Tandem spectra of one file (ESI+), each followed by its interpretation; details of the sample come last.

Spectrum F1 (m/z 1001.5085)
120.079 9;
136.077 14 = C8H10NO+;
155.084 11 = C12H11+;
183.153 24;
217.127 12;
229.148 10;
230.114 92;
233.127 23;
234.139 11;
240.164 11;
245.128 22;
252.137 28;
253.130 16;
261.121 14;
269.165 10;
337.224 100;
338.229 15;
358.192 10;
365.220 74;
366.216 25;
462.261 9;
484.303 9;
512.286 12;
594.332 49;
595.328 19;
744.406 13;
772.415 25;
1001.506 36 = C50H69N10O12+ (precursor)
Best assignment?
[M+H]+ of C50H68N10O12; a weak lead is CCC(C)C(NC(=O)C1CCCN1C(=O)CNC(=O)C1CCCN1C(=O)C(Cc1ccccc1)NC(=O)C1CCCN1C(=O)C(N)Cc1ccc(O)cc1)C(=O)N1CCCC1C(=O)NC(CC(N)=O)C(=O)O or something close to it. tR 2.9 min.
Structure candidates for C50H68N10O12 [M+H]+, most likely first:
  0.30 CCC(C)C(NC(=O)C1CCCN1C(=O)CNC(=O)C1CCCN1C(=O)C(Cc1ccccc1)NC(=O)C1CCCN1C(=O)C(N)Cc1ccc(O)cc1)C(=O)N1CCCC1C(=O)NC(CC(N)=O)C(=O)O
  0.70 other

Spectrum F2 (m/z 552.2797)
120.088 6;
149.061 6 = C9H9O2+;
155.082 6;
183.152 7;
199.086 5;
211.142 14;
217.132 6;
229.158 30;
242.081 7;
296.143 13;
296.230 6;
297.145 7;
306.145 6;
337.220 10;
342.147 22;
343.134 11;
364.108 6;
368.891 7;
377.201 6;
378.651 6;
386.255 7;
391.168 7;
438.216 19;
439.196 31;
440.193 8;
475.261 6;
549.279 6;
552.280 100 = C27H39N5NaO6+ (precursor)
Identity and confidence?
Ion C27H39N5NaO6+, likely [M+Na]+ of C27H39N5O6; structure open. This ion alone may not settle the call. tR 2.9 min.

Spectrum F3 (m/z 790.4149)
70.065 4 = C4H8N+;
155.079 7;
173.095 6;
217.135 7 = C13H17N2O+;
218.138 8;
229.154 42 = C11H21N2O3+;
233.127 17;
245.129 9 = C14H17N2O2+;
261.125 14;
286.178 27;
337.226 4;
365.229 5;
383.228 100;
384.228 13;
385.232 4;
390.184 7;
409.190 5;
530.297 13;
531.307 8;
562.257 4;
627.355 5;
790.409 19 = C41H56N7O9+ (precursor)
Annotation?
[M+H]+ of C41H55N7O9; a weak lead is CCC(C)C(NC(=O)C1CCCN1C(=O)CNC(=O)C1CCCN1C(=O)C(Cc1ccccc1)NC(=O)C1CCCN1C(=O)C(N)Cc1ccc(O)cc1)C(=O)O or something close to it. A better scan would help confirm this. tR 3.0 min.
Structure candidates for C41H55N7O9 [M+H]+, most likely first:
  0.63 CCC(C)C(NC(=O)C1CCCN1C(=O)CNC(=O)C1CCCN1C(=O)C(Cc1ccccc1)NC(=O)C1CCCN1C(=O)C(N)Cc1ccc(O)cc1)C(=O)O
  0.37 other

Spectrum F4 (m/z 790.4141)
120.079 8 = C8H10N+;
136.074 12;
155.078 14;
217.134 15 = C13H17N2O+;
218.139 5;
229.155 65 = C11H21N2O3+;
230.159 9;
233.130 13 = C13H17N2O2+;
234.138 6 = C11H16N5O+;
245.128 5 = C14H17N2O2+;
252.134 9 = C12H18N3O3+;
261.123 28 = C14H17N2O3+;
270.148 7;
284.149 5;
286.176 35;
287.177 6;
337.225 9;
365.213 5;
383.231 100;
384.233 14;
390.182 7;
408.197 17;
409.186 6;
505.256 6;
530.294 15;
562.290 5;
627.343 5;
790.413 26 = C41H56N7O9+ (precursor)
What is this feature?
[M+H]+ of C41H55N7O9; a weak lead is CCC(C)C(NC(=O)C1CCCN1C(=O)CNC(=O)C1CCCN1C(=O)C(Cc1ccccc1)NC(=O)C1CCCN1C(=O)C(N)Cc1ccc(O)cc1)C(=O)O or something close to it. tR 3.1 min.
Structure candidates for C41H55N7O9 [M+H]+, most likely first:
  0.68 CCC(C)C(NC(=O)C1CCCN1C(=O)CNC(=O)C1CCCN1C(=O)C(Cc1ccccc1)NC(=O)C1CCCN1C(=O)C(N)Cc1ccc(O)cc1)C(=O)O
  0.32 other

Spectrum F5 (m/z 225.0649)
121.047 7;
130.037 5;
137.093 7;
145.049 11;
152.056 5;
153.040 5;
154.075 6;
178.024 20;
179.060 100 = C12H7N2+ (CH2O2 lost);
180.061 15;
197.072 11 = C12H9N2O+ (CO lost);
207.057 40 = C13H7N2O+ (H2O lost);
208.107 6;
209.129 6;
225.064 15 = C13H9N2O2+ (precursor)
What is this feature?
Tentatively phenazine-1-carboxylic acid, O=C(O)c1cccc2nc3ccccc3nc12 (C13H8N2O2, [M+H]+). A better scan would help confirm this. tR 3.2 min.
Structure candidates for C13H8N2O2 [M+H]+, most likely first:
  0.69 phenazine-1-carboxylic acid, O=C(O)c1cccc2nc3ccccc3nc12
  0.31 other

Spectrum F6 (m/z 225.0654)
102.033 8 = C7H4N+;
109.012 6;
130.040 5;
150.035 5;
152.040 5;
170.055 6;
178.035 22;
179.060 100 = C12H7N2+ (CH2O2 lost);
180.057 26;
197.067 16;
207.055 39 = C13H7N2O+ (H2O lost);
208.052 5
What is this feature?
[M+H]+ of C13H8N2O2, probably phenazine-1-carboxylic acid, O=C(O)c1cccc2nc3ccccc3nc12. tR 3.3 min.
Structure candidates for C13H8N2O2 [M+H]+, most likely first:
  0.89 phenazine-1-carboxylic acid, O=C(O)c1cccc2nc3ccccc3nc12
  0.11 other

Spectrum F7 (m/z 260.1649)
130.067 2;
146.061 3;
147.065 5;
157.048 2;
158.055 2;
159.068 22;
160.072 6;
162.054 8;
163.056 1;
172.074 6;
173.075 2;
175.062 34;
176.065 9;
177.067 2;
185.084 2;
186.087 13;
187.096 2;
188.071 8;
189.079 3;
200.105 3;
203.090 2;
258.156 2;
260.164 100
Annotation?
Probably not a sample metabolite as such: calcium adduct ion, CaC15H26N+. tR 3.5 min.

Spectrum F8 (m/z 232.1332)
93.077 5;
130.073 3;
133.049 5;
134.050 3;
145.041 6;
146.060 9 = C9H8NO+ (C5H10O lost);
147.064 22;
158.056 4;
159.065 10;
161.051 4;
162.051 6;
173.078 3;
174.987 5;
175.062 77;
176.066 15;
182.933 7;
188.073 6 = C11H10NO2+ (C3H8 lost);
189.000 5;
190.088 4 = C11H12NO2+ (C3H6 lost);
203.063 4;
232.132 100 = C14H18NO2+ (precursor)
Identity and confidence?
Ion C14H18NO2+, likely [M+H]+ of C14H17NO2; structure open. A better scan would help confirm this. tR 3.5 min.

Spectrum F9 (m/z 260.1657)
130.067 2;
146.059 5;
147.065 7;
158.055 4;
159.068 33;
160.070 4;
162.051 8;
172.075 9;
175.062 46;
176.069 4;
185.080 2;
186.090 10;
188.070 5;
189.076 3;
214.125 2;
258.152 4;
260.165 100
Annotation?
Probably not a sample metabolite as such: calcium adduct ion, CaC15H26N+. tR 3.7 min.

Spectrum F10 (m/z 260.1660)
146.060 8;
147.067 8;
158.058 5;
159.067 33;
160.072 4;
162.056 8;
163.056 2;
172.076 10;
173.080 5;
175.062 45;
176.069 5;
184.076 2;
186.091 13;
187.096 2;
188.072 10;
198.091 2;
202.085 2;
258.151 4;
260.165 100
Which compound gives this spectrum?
Probably not a sample metabolite as such: calcium adduct ion, CaC15H26N+. tR 3.7 min.

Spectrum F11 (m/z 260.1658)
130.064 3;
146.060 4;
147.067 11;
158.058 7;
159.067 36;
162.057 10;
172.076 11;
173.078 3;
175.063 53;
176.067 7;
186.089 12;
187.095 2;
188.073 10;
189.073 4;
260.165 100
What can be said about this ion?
Probably not a sample metabolite as such: calcium adduct ion, CaC15H26N+. tR 3.7 min.

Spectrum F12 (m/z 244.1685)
130.066 7 = C9H8N+;
146.061 4 = C9H8NO+ (C7H14 lost);
147.068 2;
156.075 2;
158.061 3 = C10H8NO+ (C6H14 lost);
159.069 31;
160.074 5;
168.080 2;
172.077 22 = C11H10NO+ (C5H12 lost);
173.086 6;
174.052 2;
175.063 10;
183.066 2;
184.078 9;
185.079 6;
186.072 2;
187.069 3;
199.095 2;
200.104 2;
214.118 2;
226.099 2;
227.097 2;
242.051 2;
242.153 5;
244.169 100 = C16H22NO+ (precursor)
Best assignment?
[M+H]+ of C16H21NO, probably HHQ, CCCCCCCc1cc(=O)c2ccccc2[nH]1. Likely class: Quinolines and derivatives. tR 3.8 min.
Structure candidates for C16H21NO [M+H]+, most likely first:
  0.83 HHQ, CCCCCCCc1cc(=O)c2ccccc2[nH]1
  0.17 other

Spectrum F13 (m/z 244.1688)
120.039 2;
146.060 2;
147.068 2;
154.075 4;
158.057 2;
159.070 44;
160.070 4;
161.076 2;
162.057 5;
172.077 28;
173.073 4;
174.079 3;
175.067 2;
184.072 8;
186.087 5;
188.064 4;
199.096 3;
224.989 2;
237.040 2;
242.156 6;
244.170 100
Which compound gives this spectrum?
Composition C16H22NO+; not identified further. tR 3.8 min.

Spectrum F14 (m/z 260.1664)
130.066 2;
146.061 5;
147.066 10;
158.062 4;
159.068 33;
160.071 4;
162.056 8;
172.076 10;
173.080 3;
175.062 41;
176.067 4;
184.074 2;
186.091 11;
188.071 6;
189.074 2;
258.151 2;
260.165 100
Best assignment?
Probably not a sample metabolite as such: calcium adduct ion, CaC15H26N+. tR 3.8 min.

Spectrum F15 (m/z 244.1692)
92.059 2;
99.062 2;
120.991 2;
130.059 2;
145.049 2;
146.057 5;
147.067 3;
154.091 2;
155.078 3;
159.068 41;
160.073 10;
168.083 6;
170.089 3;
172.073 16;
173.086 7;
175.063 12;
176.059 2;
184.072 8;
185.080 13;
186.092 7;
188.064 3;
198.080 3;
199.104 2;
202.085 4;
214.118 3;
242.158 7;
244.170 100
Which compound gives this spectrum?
C16H21NO, seen as [M+H]+; assigned to HHQ, CCCCCCCc1cc(=O)c2ccccc2[nH]1. tR 3.8 min.

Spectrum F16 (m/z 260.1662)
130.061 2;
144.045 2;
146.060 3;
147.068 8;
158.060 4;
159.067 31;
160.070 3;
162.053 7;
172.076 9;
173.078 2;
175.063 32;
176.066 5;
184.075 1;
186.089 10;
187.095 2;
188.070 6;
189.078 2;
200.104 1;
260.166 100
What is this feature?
Probably not a sample metabolite as such: calcium adduct ion, CaC15H26N+. tR 3.9 min.

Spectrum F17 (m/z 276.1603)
127.110 6;
134.050 8;
146.056 12;
147.070 21;
159.072 21;
160.054 4;
162.056 7 = C9H8NO2+;
163.055 6 = C13H7+;
172.073 8;
173.074 17;
174.062 5;
175.062 100;
178.048 7 = C9H8NO3+ (C7H14 lost);
179.066 7;
185.077 10;
186.091 22 = C12H12NO+ (C4H10O2 lost);
188.060 8;
189.070 6;
191.056 6;
202.080 9;
203.027 7;
233.140 6;
242.150 6;
258.146 12 = C16H20NO2+ (H2O lost);
269.023 6;
273.210 7;
274.181 72;
276.157 17 = C16H22NO3+ (precursor)
What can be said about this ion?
Tentative composition C16H22NO3+. tR 3.9 min.

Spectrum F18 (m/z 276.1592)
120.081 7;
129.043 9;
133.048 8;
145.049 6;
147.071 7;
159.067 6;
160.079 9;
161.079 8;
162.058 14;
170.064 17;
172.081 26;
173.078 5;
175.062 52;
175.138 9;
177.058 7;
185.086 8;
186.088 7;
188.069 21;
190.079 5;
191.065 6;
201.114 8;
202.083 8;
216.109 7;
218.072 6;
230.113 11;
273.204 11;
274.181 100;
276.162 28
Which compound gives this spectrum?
Tentative composition C16H22NO3+. A better scan would help confirm this. Some main peaks are unassigned, so the spectrum may be mixed. tR 3.9 min.

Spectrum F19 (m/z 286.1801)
118.062 7;
129.064 6;
146.058 19;
147.065 6;
158.068 7;
159.066 35;
160.071 14;
162.053 9;
168.074 8;
172.076 9 = C11H10NO+;
174.049 6;
175.061 21;
183.065 11;
184.072 20;
185.080 23;
186.060 22;
188.066 11;
196.075 8;
198.091 88 = C13H12NO+ (C5H12O lost);
199.098 10;
200.071 9 = C12H10NO2+ (C6H14 lost);
212.107 9 = C14H14NO+ (C4H10O lost);
226.115 6;
254.152 10 = C17H20NO+ (CH4O lost);
268.173 9 = C18H22NO+ (H2O lost);
270.183 10;
284.173 15;
286.177 100
Annotation?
[M+H]+ of C18H23NO2; a weak lead is CCCCCC=CCc1c(C)c(O)c2ccccc2[n+]1[O-] or something close to it. tR 3.9 min.
Structure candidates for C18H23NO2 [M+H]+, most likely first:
  0.26 1-hydroxy-2-(non-1-en-1-yl)quinolin-4-one, CCCCCCCC=Cc1cc(=O)c2ccccc2n1O
  0.17 CCCCCC=CCc1c(C)c(O)c2ccccc2[n+]1[O-]
  0.57 other

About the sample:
Organism or sample type: Pseudomonas aeruginosa
Acquired on: microTOF LC
Sample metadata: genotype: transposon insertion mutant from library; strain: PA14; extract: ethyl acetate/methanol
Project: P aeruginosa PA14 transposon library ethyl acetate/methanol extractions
